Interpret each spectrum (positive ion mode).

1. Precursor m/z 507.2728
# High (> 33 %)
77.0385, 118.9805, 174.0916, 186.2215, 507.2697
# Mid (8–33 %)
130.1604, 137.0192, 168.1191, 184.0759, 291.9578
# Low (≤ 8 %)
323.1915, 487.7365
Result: Best ion formula, uncertain: C29H40NaO6+. This ion alone may not settle the call. Much of the strong signal is not assigned to this ion. It comes off at 8.4 min.

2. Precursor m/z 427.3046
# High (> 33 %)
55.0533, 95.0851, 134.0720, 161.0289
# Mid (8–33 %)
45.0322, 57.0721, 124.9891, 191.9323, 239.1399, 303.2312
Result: Low-mass fragments fit 95.0851 C7H11+, 55.0533 C4H7+, 45.0322 C2H5O+. It comes off at 8.4 min.

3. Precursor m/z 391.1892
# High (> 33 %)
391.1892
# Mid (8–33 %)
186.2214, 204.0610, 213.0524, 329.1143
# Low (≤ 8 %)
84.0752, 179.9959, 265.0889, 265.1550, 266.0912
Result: Best ion formula, uncertain: C23H28NaO4+. This ion alone may not settle the call. It comes off at 8.4 min.

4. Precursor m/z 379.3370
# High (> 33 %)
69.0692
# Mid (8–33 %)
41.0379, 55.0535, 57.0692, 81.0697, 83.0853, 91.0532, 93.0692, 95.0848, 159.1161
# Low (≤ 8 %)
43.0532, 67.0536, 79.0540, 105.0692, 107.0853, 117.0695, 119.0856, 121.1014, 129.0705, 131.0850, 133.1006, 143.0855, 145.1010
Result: Ion formula C28H43+; adduct and structure open. A better scan would help confirm this. It comes off at 8.4 min.
Candidates, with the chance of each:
  Ergosterol, CC(C)C(C)C=CC(C)C1CCC2C3=CC=C4CC(O)CCC4(C)C3CCC21C as [M+H-H2O]+ 0.23
  CC(C)C(C)C=CC(C)C1CCC2C3C(O)C=C4CC(O)CCC4(C)C3CCC12C as [M+H-2H2O]+ 0.07
  CC1=C(C=CC2=CCCC3(C)C2CCC3C(C)C=CC(C)C(C)C)CC(O)CC1 as [M+H-H2O]+ 0.04
  ergosta-7,22-diene-3beta,6beta-diol, CC(C)C(C)C=CC(C)C1CCC2C3=CC(O)C4CC(O)CCC4(C)C3CCC21C as [M+H-2H2O]+ 0.03
  none of these 0.63
Peak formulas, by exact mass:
  159.1161 C12H15+
  145.1010 C11H13+
  131.0850 C10H11+
  117.0695 C9H9+
  107.0853 C8H11+
  105.0692 C8H9+
  95.0848 C7H11+
  93.0692 C7H9+
  91.0532 C7H7+
  83.0853 C6H11+
  81.0697 C6H9+
  79.0540 C6H7+
  69.0692 C5H9+
  67.0536 C5H7+
  57.0692 C4H9+
  55.0535 C4H7+
  41.0379 C3H5+

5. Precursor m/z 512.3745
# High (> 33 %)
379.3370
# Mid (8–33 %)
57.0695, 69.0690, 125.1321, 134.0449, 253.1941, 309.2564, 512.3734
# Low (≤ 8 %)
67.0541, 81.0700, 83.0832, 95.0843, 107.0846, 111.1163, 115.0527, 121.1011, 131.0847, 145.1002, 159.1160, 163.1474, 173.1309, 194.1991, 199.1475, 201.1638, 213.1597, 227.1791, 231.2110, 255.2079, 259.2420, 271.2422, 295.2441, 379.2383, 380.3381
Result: [M+H]+ of C32H49NO4, probably 1-(ergostan-3beta-yl)-aspartate, CC(C)C(C)C=CC(C)C1CCC2C3=CC=C4CC(OC(=O)C(N)CC(=O)O)CCC4(C)C3CCC21C. Class: Steroids and steroid derivatives. It comes off at 8.4 min.
Candidates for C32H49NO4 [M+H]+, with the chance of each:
  1-(ergostan-3beta-yl)-aspartate, CC(C)C(C)C=CC(C)C1CCC2C3=CC=C4CC(OC(=O)C(N)CC(=O)O)CCC4(C)C3CCC21C 0.71
  none of these 0.29
Peak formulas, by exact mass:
  512.3734 C32H50NO4+ precursor
  379.3370 C28H43+
  309.2564 C23H33+
  255.2079 C19H27+
  253.1941 C19H25+
  227.1791 C17H23+
  163.1474 C12H19+
  159.1160 C12H15+
  134.0449 C4H8NO4+ (piece *OC(=O)C(N)CC(=O)O)
  125.1321 C9H17+ (piece *C(C)C=CC(C)C(C)C)
  111.1163 C8H15+
  69.0690 C5H9+
  67.0541 C5H7+
  57.0695 C4H9+

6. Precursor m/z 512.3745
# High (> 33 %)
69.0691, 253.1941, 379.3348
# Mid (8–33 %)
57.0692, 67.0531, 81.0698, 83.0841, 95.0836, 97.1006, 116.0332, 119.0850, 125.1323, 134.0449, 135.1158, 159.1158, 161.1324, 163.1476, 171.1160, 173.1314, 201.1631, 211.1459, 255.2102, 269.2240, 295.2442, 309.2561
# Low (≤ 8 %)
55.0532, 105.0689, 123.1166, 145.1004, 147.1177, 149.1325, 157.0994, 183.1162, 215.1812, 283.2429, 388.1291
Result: Best ion formula, uncertain: C32H50NO4+. A better scan would help confirm this. It comes off at 8.4 min.
Candidates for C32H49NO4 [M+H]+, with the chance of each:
  1-(ergostan-3beta-yl)-aspartate, CC(C)C(C)C=CC(C)C1CCC2C3=CC=C4CC(OC(=O)C(N)CC(=O)O)CCC4(C)C3CCC21C 0.18
  none of these 0.82
Peak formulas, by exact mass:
  379.3348 C28H43+
  309.2561 C23H33+
  283.2429 C21H31+
  269.2240 C20H29+
  255.2102 C19H27+
  253.1941 C19H25+
  211.1459 C16H19+
  201.1631 C15H21+
  183.1162 C14H15+
  173.1314 C13H17+
  171.1160 C13H15+
  163.1476 C12H19+
  161.1324 C12H17+
  159.1158 C12H15+
  149.1325 C11H17+
  145.1004 C11H13+
  135.1158 C10H15+
  134.0449 C4H8NO4+
  125.1323 C9H17+
  123.1166 C9H15+
  119.0850 C9H11+
  116.0332 C4H6NO3+
  105.0689 C8H9+
  97.1006 C7H13+
  83.0841 C6H11+
  81.0698 C6H9+
  69.0691 C5H9+
  67.0531 C5H7+
  57.0692 C4H9+
  55.0532 C4H7+

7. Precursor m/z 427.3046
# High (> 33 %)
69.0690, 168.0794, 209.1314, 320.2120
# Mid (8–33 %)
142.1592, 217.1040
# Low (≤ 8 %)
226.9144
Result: Low-mass fragments fit 142.1592 C9H20N+, 69.0690 C5H9+. It comes off at 8.4 min.

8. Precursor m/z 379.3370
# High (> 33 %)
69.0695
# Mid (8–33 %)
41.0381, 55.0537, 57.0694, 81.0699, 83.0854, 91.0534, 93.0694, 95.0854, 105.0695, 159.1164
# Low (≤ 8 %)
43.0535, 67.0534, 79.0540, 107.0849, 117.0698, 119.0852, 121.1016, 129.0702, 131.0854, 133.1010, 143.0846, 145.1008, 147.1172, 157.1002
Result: Ion formula C28H43+; adduct and structure open. Class: Steroids and steroid derivatives. A better scan would help confirm this. It comes off at 8.4 min.
Candidates, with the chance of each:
  Ergosterol, CC(C)C(C)C=CC(C)C1CCC2C3=CC=C4CC(O)CCC4(C)C3CCC21C as [M+H-H2O]+ 0.23
  CC(C)C(C)C=CC(C)C1CCC2C3C(O)C=C4CC(O)CCC4(C)C3CCC12C as [M+H-2H2O]+ 0.07
  CC1=C(C=CC2=CCCC3(C)C2CCC3C(C)C=CC(C)C(C)C)CC(O)CC1 as [M+H-H2O]+ 0.04
  ergosta-7,22-diene-3beta,6beta-diol, CC(C)C(C)C=CC(C)C1CCC2C3=CC(O)C4CC(O)CCC4(C)C3CCC21C as [M+H-2H2O]+ 0.03
  none of these 0.63
Peak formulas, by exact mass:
  159.1164 C12H15+
  157.1002 C12H13+
  147.1172 C11H15+
  145.1008 C11H13+
  143.0846 C11H11+
  131.0854 C10H11+
  121.1016 C9H13+
  119.0852 C9H11+
  117.0698 C9H9+
  107.0849 C8H11+
  105.0695 C8H9+
  95.0854 C7H11+
  93.0694 C7H9+
  91.0534 C7H7+
  83.0854 C6H11+
  81.0699 C6H9+
  79.0540 C6H7+
  69.0695 C5H9+
  67.0534 C5H7+
  57.0694 C4H9+
  55.0537 C4H7+
  41.0381 C3H5+

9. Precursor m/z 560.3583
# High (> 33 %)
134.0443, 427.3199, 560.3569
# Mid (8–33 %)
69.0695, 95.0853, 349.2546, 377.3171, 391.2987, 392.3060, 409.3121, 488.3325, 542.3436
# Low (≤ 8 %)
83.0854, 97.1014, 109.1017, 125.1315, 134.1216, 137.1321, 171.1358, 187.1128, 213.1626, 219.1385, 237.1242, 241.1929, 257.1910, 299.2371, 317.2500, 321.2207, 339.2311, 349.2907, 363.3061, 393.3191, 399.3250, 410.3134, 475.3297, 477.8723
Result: Ion C32H50NO7+, likely [M+H]+ of C32H49NO7; structure open. A better scan would help confirm this. It comes off at 8.4 min.
Peak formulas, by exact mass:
  560.3569 C32H50NO7+ precursor
  542.3436 C32H48NO6+ (loss of H2O)
  488.3325 C29H46NO5+ (loss of C3H4O2)
  427.3199 C28H43O3+
  399.3250 C27H43O2+
  392.3060 C28H40O+•
  391.2987 C28H39O+
  377.3171 C28H41+
  363.3061 C27H39+
  339.2311 C23H31O2+
  321.2207 C23H29O+
  299.2371 C21H31O+
  257.1910 C18H25O+
  241.1929 C18H25+
  219.1385 C14H19O2+
  213.1626 C16H21+
  137.1321 C10H17+
  134.0443 C4H8NO4+
  125.1315 C9H17+
  109.1017 C8H13+
  97.1014 C7H13+
  95.0853 C7H11+
  83.0854 C6H11+
  69.0695 C5H9+

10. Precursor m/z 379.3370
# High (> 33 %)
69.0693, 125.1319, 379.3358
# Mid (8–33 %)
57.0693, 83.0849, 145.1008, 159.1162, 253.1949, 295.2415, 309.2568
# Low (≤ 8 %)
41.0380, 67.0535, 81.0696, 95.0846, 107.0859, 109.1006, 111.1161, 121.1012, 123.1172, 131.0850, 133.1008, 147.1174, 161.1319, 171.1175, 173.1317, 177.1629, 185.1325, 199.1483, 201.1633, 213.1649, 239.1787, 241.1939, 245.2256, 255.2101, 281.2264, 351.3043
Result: [M+H-H2O]+ of C28H44O, probably Ergosterol, CC(C)C(C)C=CC(C)C1CCC2C3=CC=C4CC(O)CCC4(C)C3CCC21C. It comes off at 8.5 min.
Candidates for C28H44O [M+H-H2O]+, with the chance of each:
  Ergosterol, CC(C)C(C)C=CC(C)C1CCC2C3=CC=C4CC(O)CCC4(C)C3CCC21C 0.71
  none of these 0.29
Peak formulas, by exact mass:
  379.3358 C28H43+ precursor
  309.2568 C23H33+ (loss of C5H10)
  295.2415 C22H31+ (loss of C6H12)
  255.2101 C19H27+
  253.1949 C19H25+
  201.1633 C15H21+
  199.1483 C15H19+
  185.1325 C14H17+
  177.1629 C13H21+
  173.1317 C13H17+
  171.1175 C13H15+
  161.1319 C12H17+
  159.1162 C12H15+
  147.1174 C11H15+
  145.1008 C11H13+
  133.1008 C10H13+
  131.0850 C10H11+
  125.1319 C9H17+ (piece *C(C)C=CC(C)C(C)C)
  123.1172 C9H15+
  109.1006 C8H13+
  107.0859 C8H11+
  95.0846 C7H11+
  83.0849 C6H11+
  81.0696 C6H9+
  69.0693 C5H9+
  67.0535 C5H7+
  57.0693 C4H9+
  41.0380 C3H5+

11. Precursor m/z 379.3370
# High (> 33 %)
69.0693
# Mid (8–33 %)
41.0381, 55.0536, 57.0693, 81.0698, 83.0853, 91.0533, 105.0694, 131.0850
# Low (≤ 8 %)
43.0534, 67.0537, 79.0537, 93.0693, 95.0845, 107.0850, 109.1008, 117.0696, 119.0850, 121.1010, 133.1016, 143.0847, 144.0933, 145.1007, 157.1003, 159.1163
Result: Ion formula C28H43+; adduct and structure open. A better scan would help confirm this. It comes off at 8.5 min.
Candidates, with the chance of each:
  Ergosterol, CC(C)C(C)C=CC(C)C1CCC2C3=CC=C4CC(O)CCC4(C)C3CCC21C as [M+H-H2O]+ 0.23
  CC(C)C(C)C=CC(C)C1CCC2C3C(O)C=C4CC(O)CCC4(C)C3CCC12C as [M+H-2H2O]+ 0.07
  CC1=C(C=CC2=CCCC3(C)C2CCC3C(C)C=CC(C)C(C)C)CC(O)CC1 as [M+H-H2O]+ 0.04
  ergosta-7,22-diene-3beta,6beta-diol, CC(C)C(C)C=CC(C)C1CCC2C3=CC(O)C4CC(O)CCC4(C)C3CCC21C as [M+H-2H2O]+ 0.03
  none of these 0.63
Peak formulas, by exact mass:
  159.1163 C12H15+
  145.1007 C11H13+
  131.0850 C10H11+
  117.0696 C9H9+
  107.0850 C8H11+
  105.0694 C8H9+
  95.0845 C7H11+
  93.0693 C7H9+
  91.0533 C7H7+
  83.0853 C6H11+
  81.0698 C6H9+
  69.0693 C5H9+
  57.0693 C4H9+
  55.0536 C4H7+
  43.0534 C3H7+
  41.0381 C3H5+

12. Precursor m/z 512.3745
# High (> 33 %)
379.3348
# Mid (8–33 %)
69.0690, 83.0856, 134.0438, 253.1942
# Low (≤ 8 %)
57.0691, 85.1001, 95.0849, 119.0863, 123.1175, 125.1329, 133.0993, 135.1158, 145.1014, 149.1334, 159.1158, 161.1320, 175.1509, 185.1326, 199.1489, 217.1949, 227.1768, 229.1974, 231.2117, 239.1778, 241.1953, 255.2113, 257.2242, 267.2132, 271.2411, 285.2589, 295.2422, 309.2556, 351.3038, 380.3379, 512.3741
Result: Best ion formula, uncertain: C32H50NO4+. A better scan would help confirm this. It comes off at 8.5 min.
Candidates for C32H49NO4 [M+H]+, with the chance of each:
  1-(ergostan-3beta-yl)-aspartate, CC(C)C(C)C=CC(C)C1CCC2C3=CC=C4CC(OC(=O)C(N)CC(=O)O)CCC4(C)C3CCC21C 0.18
  none of these 0.82
Peak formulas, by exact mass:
  512.3741 C32H50NO4+ precursor
  379.3348 C28H43+
  309.2556 C23H33+
  255.2113 C19H27+
  253.1942 C19H25+
  217.1949 C16H25+
  161.1320 C12H17+
  145.1014 C11H13+
  135.1158 C10H15+
  134.0438 C4H8NO4+
  125.1329 C9H17+
  119.0863 C9H11+
  95.0849 C7H11+
  83.0856 C6H11+
  69.0690 C5H9+
  57.0691 C4H9+

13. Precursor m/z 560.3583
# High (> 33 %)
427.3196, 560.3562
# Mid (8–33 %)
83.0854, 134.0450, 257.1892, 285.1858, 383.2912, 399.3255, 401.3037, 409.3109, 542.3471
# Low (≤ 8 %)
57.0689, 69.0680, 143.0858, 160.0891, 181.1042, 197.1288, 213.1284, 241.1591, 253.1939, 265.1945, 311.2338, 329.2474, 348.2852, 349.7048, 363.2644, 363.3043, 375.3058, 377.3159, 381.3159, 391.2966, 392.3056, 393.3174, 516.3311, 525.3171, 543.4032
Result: Ion C32H50NO7+, likely [M+H]+ of C32H49NO7; structure open. A better scan would help confirm this. It comes off at 8.5 min.
Peak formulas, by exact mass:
  560.3562 C32H50NO7+ precursor
  542.3471 C32H48NO6+ (loss of H2O)
  525.3171 C32H45O6+ (loss of H2O + NH3)
  516.3311 C30H46NO6+ (loss of C2H4O)
  427.3196 C28H43O3+
  409.3109 C28H41O2+
  401.3037 C26H41O3+
  399.3255 C27H43O2+
  392.3056 C28H40O+•
  391.2966 C28H39O+
  383.2912 C26H39O2+
  381.3159 C27H41O+
  375.3058 C28H39+
  363.3043 C27H39+
  363.2644 C26H35O+
  329.2474 C22H33O2+
  311.2338 C22H31O+
  285.1858 C19H25O2+
  265.1945 C20H25+
  257.1892 C18H25O+
  253.1939 C19H25+
  241.1591 C17H21O+
  143.0858 C11H11+
  134.0450 C4H8NO4+
  83.0854 C6H11+
  57.0689 C4H9+

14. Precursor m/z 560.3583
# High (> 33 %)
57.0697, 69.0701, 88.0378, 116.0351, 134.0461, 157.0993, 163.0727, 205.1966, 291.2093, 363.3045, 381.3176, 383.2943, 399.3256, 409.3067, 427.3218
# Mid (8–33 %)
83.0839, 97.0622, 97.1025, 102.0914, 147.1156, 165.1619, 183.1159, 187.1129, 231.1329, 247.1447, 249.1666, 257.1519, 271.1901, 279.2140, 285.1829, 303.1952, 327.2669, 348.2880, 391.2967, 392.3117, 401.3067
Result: Ion C32H50NO7+, likely [M+H]+ of C32H49NO7; structure open. A better scan would help confirm this. It comes off at 8.5 min.
Peak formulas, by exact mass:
  409.3067 C28H41O2+
  399.3256 C27H43O2+
  391.2967 C28H39O+
  383.2943 C26H39O2+
  363.3045 C27H39+
  348.2880 C22H38NO2+
  327.2669 C23H35O+
  303.1952 C19H27O3+
  291.2093 C22H27+
  285.1829 C19H25O2+
  279.2140 C14H31O5+
  271.1901 C15H27O4+
  257.1519 C17H21O2+
  183.1159 C14H15+
  147.1156 C11H15+
  116.0351 C4H6NO3+
  102.0914 C5H12NO+
  88.0378 C3H6NO2+
  69.0701 C5H9+
  57.0697 C4H9+

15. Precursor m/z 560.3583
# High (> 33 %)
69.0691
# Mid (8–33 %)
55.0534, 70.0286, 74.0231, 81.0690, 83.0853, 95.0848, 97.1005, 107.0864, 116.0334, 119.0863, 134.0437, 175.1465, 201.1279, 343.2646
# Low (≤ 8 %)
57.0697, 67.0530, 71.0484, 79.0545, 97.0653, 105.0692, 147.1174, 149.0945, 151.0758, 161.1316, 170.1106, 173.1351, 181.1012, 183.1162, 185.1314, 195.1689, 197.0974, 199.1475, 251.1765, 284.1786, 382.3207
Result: Ion C32H50NO7+, likely [M+H]+ of C32H49NO7; structure open. It comes off at 8.5 min.
Peak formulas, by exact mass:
  343.2646 C23H35O2+
  201.1279 C14H17O+
  199.1475 C15H19+
  185.1314 C14H17+
  183.1162 C14H15+
  181.1012 C14H13+
  175.1465 C13H19+
  161.1316 C12H17+
  151.0758 C9H11O2+
  149.0945 C10H13O+
  147.1174 C11H15+
  134.0437 C4H8NO4+
  119.0863 C9H11+
  116.0334 C4H6NO3+
  107.0864 C8H11+
  105.0692 C8H9+
  97.1005 C7H13+
  97.0653 C6H9O+
  95.0848 C7H11+
  83.0853 C6H11+
  81.0690 C6H9+
  79.0545 C6H7+
  74.0231 C2H4NO2+
  71.0484 C4H7O+
  70.0286 C3H4NO+
  69.0691 C5H9+
  67.0530 C5H7+
  57.0697 C4H9+
  55.0534 C4H7+

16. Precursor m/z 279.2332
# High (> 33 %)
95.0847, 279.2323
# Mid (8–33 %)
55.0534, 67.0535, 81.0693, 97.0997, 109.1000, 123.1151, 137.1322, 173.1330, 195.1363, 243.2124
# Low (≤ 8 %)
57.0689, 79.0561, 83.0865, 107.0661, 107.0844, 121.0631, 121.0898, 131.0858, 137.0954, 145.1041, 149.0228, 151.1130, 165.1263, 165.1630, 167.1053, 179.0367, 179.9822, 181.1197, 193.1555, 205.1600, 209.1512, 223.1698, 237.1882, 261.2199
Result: Ion formula C18H31O2+; adduct and structure open. Class: Fatty Acyls. It comes off at 8.5 min.
Peak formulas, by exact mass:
  279.2323 C18H31O2+ precursor
  261.2199 C18H29O+ (loss of H2O)
  195.1363 C12H19O2+ (loss of C6H12)
  167.1053 C10H15O2+
  165.1630 C12H21+
  165.1263 C11H17O+
  137.1322 C10H17+
  131.0858 C10H11+
  109.1000 C8H13+
  107.0844 C8H11+
  97.0997 C7H13+
  95.0847 C7H11+
  81.0693 C6H9+
  67.0535 C5H7+
  55.0534 C4H7+

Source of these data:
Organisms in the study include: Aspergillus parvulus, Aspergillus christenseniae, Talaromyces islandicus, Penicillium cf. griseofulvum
Instrument: 6545 Q-TOF LC/MS
Study design: Screening of filamentous fungi for production of quinones (toluquinone, terreic acid, anthraquinones) on several agar and liquid media. Extracts of colonies, agar or supernatant were analysed by UHPLC-DAD-QTOF MS to see which strains and media yield the quinones.
Dataset: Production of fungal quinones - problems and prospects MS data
Tags: Penicillium, quinones, toluquinone, terreic acid, anthraquinones
